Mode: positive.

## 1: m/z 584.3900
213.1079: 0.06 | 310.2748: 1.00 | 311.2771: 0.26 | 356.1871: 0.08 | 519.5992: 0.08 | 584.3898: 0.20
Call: Formula candidates: C32H59NO4PS+, score 0.79. Top candidate: [M+H]+ of C32H58NO4PS. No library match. RT 280 s.

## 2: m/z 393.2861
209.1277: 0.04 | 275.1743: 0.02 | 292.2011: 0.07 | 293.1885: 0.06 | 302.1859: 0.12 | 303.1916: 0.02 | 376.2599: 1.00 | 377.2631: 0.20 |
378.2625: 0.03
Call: [M+NH4]+ of C21H33N3O3; best candidate, uncertain: CC(C)(C)C(=O)Nc1cc(NC(=O)C(C)(C)C)cc(NC(=O)C(C)(C)C)c1. Likely class: Benzene and substituted derivatives. (p = 0.67). RT 276 s.
Ranked candidates for C21H33N3O3 [M+NH4]+: CC(C)(C)C(=O)Nc1cc(NC(=O)C(C)(C)C)cc(NC(=O)C(C)(C)C)c1, p=0.67; N-[3,5-bis(2-methylbutanoylamino)phenyl]-2-methylbutanamide, CCC(C)C(=O)Nc1cc(NC(=O)C(C)CC)cc(NC(=O)C(C)CC)c1, p=0.05; none of these, p=0.28
Fragment ions: 376.2599 C21H34N3O3+

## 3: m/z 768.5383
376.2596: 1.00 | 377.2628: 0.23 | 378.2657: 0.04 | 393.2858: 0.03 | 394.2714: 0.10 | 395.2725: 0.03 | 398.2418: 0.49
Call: [2M+NH4]+ of C21H33N3O3; best candidate, uncertain: CC(C)(C)C(=O)Nc1cc(NC(=O)C(C)(C)C)cc(NC(=O)C(C)(C)C)c1. Likely class: Benzene and substituted derivatives. This ion alone may not settle the call. (p = 0.65). RT 272 s.
Fragment ions: 376.2596 C21H34N3O3+

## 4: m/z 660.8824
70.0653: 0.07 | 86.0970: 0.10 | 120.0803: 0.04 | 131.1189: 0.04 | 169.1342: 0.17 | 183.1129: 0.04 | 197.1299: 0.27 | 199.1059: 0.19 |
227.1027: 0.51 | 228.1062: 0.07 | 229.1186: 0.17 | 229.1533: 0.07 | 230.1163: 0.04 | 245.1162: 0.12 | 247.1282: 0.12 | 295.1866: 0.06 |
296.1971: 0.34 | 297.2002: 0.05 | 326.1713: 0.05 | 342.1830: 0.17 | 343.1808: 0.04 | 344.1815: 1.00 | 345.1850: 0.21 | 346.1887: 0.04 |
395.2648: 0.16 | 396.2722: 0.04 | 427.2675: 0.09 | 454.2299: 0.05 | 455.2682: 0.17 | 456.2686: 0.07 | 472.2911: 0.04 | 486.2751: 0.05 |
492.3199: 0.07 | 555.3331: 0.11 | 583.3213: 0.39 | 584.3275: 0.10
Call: Small ions: 169.1342 C9H17N2O+, 86.0970 C5H12N+, 70.0653 C4H8N+. No confident formula. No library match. RT 214 s.

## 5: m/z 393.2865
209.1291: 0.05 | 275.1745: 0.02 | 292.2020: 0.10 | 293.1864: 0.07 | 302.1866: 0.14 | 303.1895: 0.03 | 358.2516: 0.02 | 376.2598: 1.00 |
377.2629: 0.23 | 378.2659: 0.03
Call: [M+NH4]+ of C21H33N3O3; best candidate, uncertain: CC(C)(C)C(=O)Nc1cc(NC(=O)C(C)(C)C)cc(NC(=O)C(C)(C)C)c1. Likely class: Benzene and substituted derivatives. (p = 0.67). RT 272 s.
Ranked candidates for C21H33N3O3 [M+NH4]+: CC(C)(C)C(=O)Nc1cc(NC(=O)C(C)(C)C)cc(NC(=O)C(C)(C)C)c1, p=0.67; N-[3,5-bis(2-methylbutanoylamino)phenyl]-2-methylbutanamide, CCC(C)C(=O)Nc1cc(NC(=O)C(C)CC)cc(NC(=O)C(C)CC)c1, p=0.05; none of these, p=0.28
Fragment ions: 209.1291 C11H17N2O2+; 292.2020 C16H26N3O2+; 293.1864 C16H25N2O3+; 376.2598 C21H34N3O3+

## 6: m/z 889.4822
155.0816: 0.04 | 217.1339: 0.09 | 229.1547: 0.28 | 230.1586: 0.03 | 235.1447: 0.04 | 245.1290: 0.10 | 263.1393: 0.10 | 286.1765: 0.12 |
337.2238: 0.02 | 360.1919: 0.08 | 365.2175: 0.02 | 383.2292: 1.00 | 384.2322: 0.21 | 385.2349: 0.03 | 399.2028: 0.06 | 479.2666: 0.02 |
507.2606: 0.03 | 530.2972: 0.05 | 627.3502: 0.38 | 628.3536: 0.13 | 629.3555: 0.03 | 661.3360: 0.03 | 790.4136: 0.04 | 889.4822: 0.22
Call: [M+H]+ of C46H64N8O10; a weak lead is CCC(C)C(NC(=O)C1CCCN1C(=O)CNC(=O)C1CCCN1C(=O)C(Cc1ccccc1)NC(=O)C1CCCN1C(=O)C(Cc1ccc(O)cc1)NC(=O)C(N)C(C)C)C(=O)O or something close to it. Likely class: Carboxylic acids and derivatives. (p = 0.51). RT 205 s.
Ranked candidates for C46H64N8O10 [M+H]+: CCC(C)C(NC(=O)C1CCCN1C(=O)CNC(=O)C1CCCN1C(=O)C(Cc1ccccc1)NC(=O)C1CCCN1C(=O)C(Cc1ccc(O)cc1)NC(=O)C(N)C(C)C)C(=O)O, p=0.38; none of these, p=0.62
Fragment ions: 217.1339 C13H17N2O+; 229.1547 C11H21N2O3+; 245.1290 C14H17N2O2+; 263.1393 C14H19N2O3+; 286.1765 C13H24N3O4+; 360.1919 C19H26N3O4+; 889.4822 C46H65N8O10+ (precursor)

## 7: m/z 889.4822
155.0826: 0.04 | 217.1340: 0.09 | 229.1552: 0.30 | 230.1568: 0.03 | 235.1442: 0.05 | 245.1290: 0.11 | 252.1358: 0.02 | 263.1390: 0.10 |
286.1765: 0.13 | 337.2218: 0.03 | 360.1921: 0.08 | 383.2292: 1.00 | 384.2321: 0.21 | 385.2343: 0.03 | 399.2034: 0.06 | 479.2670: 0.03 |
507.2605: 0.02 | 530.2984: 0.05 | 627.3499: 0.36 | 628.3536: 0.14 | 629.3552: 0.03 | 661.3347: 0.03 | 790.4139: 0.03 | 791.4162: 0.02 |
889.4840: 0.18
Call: [M+H]+ of C46H64N8O10; a weak lead is CCC(C)C(NC(=O)C1CCCN1C(=O)CNC(=O)C1CCCN1C(=O)C(Cc1ccccc1)NC(=O)C1CCCN1C(=O)C(Cc1ccc(O)cc1)NC(=O)C(N)C(C)C)C(=O)O or something close to it. Likely class: Carboxylic acids and derivatives. (p = 0.51). RT 206 s.
Ranked candidates for C46H64N8O10 [M+H]+: CCC(C)C(NC(=O)C1CCCN1C(=O)CNC(=O)C1CCCN1C(=O)C(Cc1ccccc1)NC(=O)C1CCCN1C(=O)C(Cc1ccc(O)cc1)NC(=O)C(N)C(C)C)C(=O)O, p=0.38; none of these, p=0.62
Fragment ions: 217.1340 C13H17N2O+; 229.1552 C11H21N2O3+; 235.1442 C13H19N2O2+; 245.1290 C14H17N2O2+; 263.1390 C14H19N2O3+; 286.1765 C13H24N3O4+; 360.1921 C19H26N3O4+; 889.4840 C46H65N8O10+ (precursor)

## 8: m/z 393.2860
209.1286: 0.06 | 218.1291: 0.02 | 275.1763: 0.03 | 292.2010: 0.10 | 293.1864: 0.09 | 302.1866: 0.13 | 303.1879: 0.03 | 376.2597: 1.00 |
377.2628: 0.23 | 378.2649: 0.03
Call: [M+NH4]+ of C21H33N3O3; best candidate, uncertain: CC(C)(C)C(=O)Nc1cc(NC(=O)C(C)(C)C)cc(NC(=O)C(C)(C)C)c1. Likely class: Benzene and substituted derivatives. (p = 0.67). RT 275 s.
Ranked candidates for C21H33N3O3 [M+NH4]+: CC(C)(C)C(=O)Nc1cc(NC(=O)C(C)(C)C)cc(NC(=O)C(C)(C)C)c1, p=0.67; N-[3,5-bis(2-methylbutanoylamino)phenyl]-2-methylbutanamide, CCC(C)C(=O)Nc1cc(NC(=O)C(C)CC)cc(NC(=O)C(C)CC)c1, p=0.05; none of these, p=0.28
Fragment ions: 209.1286 C11H17N2O2+; 293.1864 C16H25N2O3+; 376.2597 C21H34N3O3+

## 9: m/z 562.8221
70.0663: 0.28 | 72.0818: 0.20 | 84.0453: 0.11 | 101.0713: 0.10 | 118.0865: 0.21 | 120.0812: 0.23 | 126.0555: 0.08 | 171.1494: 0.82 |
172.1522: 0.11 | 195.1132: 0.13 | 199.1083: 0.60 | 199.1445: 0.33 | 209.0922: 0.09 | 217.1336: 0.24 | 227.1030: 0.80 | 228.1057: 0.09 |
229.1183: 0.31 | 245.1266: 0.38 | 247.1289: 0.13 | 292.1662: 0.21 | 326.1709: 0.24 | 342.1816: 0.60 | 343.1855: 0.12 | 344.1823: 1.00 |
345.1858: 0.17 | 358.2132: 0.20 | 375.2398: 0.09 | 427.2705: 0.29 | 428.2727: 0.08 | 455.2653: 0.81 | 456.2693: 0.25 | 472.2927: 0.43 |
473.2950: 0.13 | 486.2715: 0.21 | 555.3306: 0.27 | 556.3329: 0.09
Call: Small ions: 171.1494 C9H19N2O+, 126.0555 C6H8NO2+, 120.0812 C8H10N+, 118.0865 C5H12NO2+, 101.0713 C4H9N2O+. No confident formula. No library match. RT 204 s.

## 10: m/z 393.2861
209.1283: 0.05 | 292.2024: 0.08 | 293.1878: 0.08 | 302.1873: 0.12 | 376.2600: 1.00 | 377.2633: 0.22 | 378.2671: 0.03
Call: [M+NH4]+ of C21H33N3O3; best candidate, uncertain: CC(C)(C)C(=O)Nc1cc(NC(=O)C(C)(C)C)cc(NC(=O)C(C)(C)C)c1. Likely class: Benzene and substituted derivatives. (p = 0.67). RT 273 s.
Ranked candidates for C21H33N3O3 [M+NH4]+: CC(C)(C)C(=O)Nc1cc(NC(=O)C(C)(C)C)cc(NC(=O)C(C)(C)C)c1, p=0.67; N-[3,5-bis(2-methylbutanoylamino)phenyl]-2-methylbutanamide, CCC(C)C(=O)Nc1cc(NC(=O)C(C)CC)cc(NC(=O)C(C)CC)c1, p=0.05; none of these, p=0.28
Fragment ions: 209.1283 C11H17N2O2+; 292.2024 C16H26N3O2+; 293.1878 C16H25N2O3+; 302.1873 C19H26O3+•; 376.2600 C21H34N3O3+

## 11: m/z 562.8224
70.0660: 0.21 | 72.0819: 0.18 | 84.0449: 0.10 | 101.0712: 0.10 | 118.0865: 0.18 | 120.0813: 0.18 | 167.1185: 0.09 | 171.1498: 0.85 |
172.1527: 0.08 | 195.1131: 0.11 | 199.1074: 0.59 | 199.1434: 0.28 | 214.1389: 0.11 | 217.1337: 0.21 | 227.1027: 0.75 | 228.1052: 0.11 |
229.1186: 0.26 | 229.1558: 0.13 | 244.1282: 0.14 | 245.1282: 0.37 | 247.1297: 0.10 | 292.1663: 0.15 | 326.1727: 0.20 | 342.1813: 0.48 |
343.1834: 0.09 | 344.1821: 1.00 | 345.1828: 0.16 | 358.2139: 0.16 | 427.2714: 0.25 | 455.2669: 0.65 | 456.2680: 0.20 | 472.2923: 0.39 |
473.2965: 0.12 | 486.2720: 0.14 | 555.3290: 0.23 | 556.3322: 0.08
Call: Small ions: 171.1498 C9H19N2O+, 167.1185 C9H15N2O+, 120.0813 C8H10N+, 118.0865 C5H12NO2+, 101.0712 C4H9N2O+, 84.0449 C4H6NO+. No confident formula. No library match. RT 206 s.

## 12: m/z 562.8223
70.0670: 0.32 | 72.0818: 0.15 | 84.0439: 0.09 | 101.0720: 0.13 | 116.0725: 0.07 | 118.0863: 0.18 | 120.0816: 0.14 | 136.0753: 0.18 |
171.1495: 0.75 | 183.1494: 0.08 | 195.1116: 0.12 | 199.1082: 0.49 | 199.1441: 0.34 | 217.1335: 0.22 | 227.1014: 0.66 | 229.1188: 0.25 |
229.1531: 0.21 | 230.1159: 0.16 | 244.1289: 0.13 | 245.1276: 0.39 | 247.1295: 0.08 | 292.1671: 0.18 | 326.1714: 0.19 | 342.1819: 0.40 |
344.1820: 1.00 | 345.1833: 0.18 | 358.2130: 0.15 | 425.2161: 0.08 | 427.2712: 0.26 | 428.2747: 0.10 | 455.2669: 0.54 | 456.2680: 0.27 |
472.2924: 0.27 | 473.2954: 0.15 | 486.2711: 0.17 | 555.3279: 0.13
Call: Small ions: 171.1495 C9H19N2O+, 120.0816 C8H10N+, 118.0863 C5H12NO2+. No confident formula. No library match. RT 209 s.

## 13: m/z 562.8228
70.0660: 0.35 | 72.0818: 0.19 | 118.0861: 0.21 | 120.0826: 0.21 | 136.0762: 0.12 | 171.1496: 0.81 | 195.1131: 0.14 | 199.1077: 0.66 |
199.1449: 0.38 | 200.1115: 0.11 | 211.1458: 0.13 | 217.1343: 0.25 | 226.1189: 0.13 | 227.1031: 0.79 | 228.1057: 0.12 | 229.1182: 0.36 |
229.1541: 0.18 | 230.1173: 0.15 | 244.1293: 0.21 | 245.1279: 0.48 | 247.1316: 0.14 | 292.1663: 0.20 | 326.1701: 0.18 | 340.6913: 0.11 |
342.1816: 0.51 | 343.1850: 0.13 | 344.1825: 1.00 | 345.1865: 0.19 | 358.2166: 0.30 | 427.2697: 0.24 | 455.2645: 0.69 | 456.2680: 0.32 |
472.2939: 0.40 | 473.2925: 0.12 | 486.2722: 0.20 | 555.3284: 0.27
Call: Small ions: 171.1496 C9H19N2O+, 136.0762 C8H10NO+, 118.0861 C5H12NO2+. No confident formula. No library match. RT 208 s.

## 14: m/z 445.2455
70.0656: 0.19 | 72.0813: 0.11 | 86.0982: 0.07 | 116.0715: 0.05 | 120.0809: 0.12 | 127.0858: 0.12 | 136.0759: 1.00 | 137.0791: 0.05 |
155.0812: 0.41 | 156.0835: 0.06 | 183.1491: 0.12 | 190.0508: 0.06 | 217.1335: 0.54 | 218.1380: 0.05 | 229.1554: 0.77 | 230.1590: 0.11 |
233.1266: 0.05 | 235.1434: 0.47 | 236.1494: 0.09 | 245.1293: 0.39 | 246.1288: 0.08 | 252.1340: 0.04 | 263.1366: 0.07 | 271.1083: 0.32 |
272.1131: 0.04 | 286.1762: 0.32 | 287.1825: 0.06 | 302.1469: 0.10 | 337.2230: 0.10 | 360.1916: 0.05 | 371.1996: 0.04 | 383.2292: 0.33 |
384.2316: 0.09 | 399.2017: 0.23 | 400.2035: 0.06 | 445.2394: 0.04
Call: Small ions: 136.0759 C8H10NO+, 120.0809 C8H10N+, 72.0813 C4H10N+, 70.0656 C4H8N+. No confident formula. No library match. RT 207 s.

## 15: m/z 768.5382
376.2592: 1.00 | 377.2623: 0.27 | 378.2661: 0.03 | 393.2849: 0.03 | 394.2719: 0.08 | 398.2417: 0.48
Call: [2M+NH4]+ of C21H33N3O3; best candidate, uncertain: CC(C)(C)C(=O)Nc1cc(NC(=O)C(C)(C)C)cc(NC(=O)C(C)(C)C)c1. Likely class: Benzene and substituted derivatives. This ion alone may not settle the call. (p = 0.65). RT 274 s.
Fragment ions: 398.2417 C18H32N5O5+

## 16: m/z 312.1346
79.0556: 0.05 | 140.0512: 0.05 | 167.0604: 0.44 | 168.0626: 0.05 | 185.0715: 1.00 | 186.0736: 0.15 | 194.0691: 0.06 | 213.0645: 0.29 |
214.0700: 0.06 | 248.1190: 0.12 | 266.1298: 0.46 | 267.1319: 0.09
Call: [M+H]+ of C17H17N3O3; best candidate, uncertain: CC(C)C(NC(=O)c1cc2c(cn1)[nH]c1ccccc12)C(=O)O. (p = 0.58). RT 268 s.
Ranked candidates for C17H17N3O3 [M+H]+: CC(C)C(NC(=O)c1cc2c(cn1)[nH]c1ccccc12)C(=O)O, p=0.58; CC(C)C(NC(=O)c1nccc2c1[nH]c1ccccc12)C(=O)O (in silico), p=0.05; none of these, p=0.37
Fragment ions: 167.0604 C11H7N2+; 185.0715 C11H9N2O+; 248.1190 C16H14N3+; 266.1298 C16H16N3O+

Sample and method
Source: Escherichia coli
MS platform: impact HD
Sample metadata: genotype: carries pCap05 vector with Akkermansia BGC; strain: BL21; extract: methanol-water (4:1)
Title: Akkermansia muciniphila BGC cloned vector
Tags: Gut microbiome, Akkermansia muciniphila
